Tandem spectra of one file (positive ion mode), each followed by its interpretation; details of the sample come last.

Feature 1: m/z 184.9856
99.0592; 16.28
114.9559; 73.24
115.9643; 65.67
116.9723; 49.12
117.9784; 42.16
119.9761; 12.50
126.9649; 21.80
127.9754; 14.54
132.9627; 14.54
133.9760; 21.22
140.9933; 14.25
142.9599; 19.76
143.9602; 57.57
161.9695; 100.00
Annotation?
Likely inorganic or metal-containing ion. Confidence 0.80. Observed at 586 s.

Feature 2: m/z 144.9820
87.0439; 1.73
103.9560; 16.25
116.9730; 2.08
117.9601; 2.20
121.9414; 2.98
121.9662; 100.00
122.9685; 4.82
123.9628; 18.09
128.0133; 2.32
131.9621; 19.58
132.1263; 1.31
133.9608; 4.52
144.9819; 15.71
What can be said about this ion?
Likely inorganic or metal-containing ion. Confidence 0.80. Observed at 595 s.

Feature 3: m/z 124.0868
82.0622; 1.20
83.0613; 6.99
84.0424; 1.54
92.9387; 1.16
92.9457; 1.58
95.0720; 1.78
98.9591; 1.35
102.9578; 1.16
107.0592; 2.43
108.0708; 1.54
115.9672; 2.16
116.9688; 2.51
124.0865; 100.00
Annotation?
Ion formula C6H10N3+; adduct and structure open. This scan alone may not settle the call. Observed at 598 s.

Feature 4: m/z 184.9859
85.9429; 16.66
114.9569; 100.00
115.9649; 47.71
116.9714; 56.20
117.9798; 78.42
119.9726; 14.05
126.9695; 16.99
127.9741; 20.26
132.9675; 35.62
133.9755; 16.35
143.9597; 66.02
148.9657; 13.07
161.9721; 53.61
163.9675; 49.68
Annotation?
Likely inorganic or metal-containing ion. Confidence 0.80. Observed at 587 s.

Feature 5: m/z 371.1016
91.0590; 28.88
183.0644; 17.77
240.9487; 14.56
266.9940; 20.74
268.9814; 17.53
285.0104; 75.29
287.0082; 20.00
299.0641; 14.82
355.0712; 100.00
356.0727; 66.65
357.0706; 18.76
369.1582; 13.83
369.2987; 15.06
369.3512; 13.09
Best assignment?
Not annotated. Observed at 589 s.

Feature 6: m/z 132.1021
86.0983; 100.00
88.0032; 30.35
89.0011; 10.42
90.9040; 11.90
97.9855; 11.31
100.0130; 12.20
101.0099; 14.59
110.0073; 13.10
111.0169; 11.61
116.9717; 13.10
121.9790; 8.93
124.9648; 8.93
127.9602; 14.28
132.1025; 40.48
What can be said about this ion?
Ion formula C6H14NO2+; adduct and structure open. Some main peaks are unassigned, so the spectrum may be mixed. Observed at 583 s.

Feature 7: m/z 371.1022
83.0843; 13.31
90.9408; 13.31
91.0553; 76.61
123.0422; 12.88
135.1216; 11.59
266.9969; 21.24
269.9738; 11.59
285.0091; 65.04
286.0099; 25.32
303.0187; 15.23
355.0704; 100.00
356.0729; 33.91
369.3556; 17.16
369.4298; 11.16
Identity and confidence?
By mass alone: 91.0553 C7H7+. Often a marker: 91.0553 (benzyl or tropylium); isomers are possible. Observed at 588 s.

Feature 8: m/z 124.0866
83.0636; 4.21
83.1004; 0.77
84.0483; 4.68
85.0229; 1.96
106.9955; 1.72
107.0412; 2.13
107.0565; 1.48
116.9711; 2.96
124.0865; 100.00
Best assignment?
Ion formula C6H10N3+; adduct and structure open. This scan alone may not settle the call. Observed at 598 s.

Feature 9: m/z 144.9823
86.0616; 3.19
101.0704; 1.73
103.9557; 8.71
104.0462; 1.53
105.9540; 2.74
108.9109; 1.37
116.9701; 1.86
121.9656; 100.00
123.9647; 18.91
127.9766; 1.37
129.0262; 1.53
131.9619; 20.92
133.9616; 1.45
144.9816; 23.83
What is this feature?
Likely inorganic or metal-containing ion. Confidence 0.80. Observed at 596 s.

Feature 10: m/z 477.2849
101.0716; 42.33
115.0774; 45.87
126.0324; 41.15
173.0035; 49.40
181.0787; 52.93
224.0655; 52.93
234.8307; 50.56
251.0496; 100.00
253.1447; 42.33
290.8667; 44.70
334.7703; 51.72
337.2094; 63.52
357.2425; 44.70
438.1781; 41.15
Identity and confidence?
By mass alone: 101.0716 C4H9N2O+. Observed at 589 s.

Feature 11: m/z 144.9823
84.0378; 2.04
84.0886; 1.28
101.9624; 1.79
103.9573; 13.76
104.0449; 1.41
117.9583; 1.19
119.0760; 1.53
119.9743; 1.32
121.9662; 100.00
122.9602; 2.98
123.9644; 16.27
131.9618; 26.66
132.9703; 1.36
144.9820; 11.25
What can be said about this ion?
Likely inorganic or metal-containing ion. Confidence 0.80. Observed at 597 s.

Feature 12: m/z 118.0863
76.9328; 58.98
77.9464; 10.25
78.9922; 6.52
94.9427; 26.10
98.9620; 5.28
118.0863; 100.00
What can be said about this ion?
Ion formula probably C5H12NO2+. Observed at 586 s.

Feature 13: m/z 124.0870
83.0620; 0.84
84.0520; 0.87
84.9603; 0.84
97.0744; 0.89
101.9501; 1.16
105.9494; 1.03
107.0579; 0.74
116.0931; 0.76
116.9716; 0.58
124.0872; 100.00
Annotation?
Ion formula C6H10N3+; adduct and structure open. Observed at 599 s.

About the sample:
Instrument: maXis
Run type: blank
Dataset: CMI - UVA Fecal Metabolomics 10.11.2018
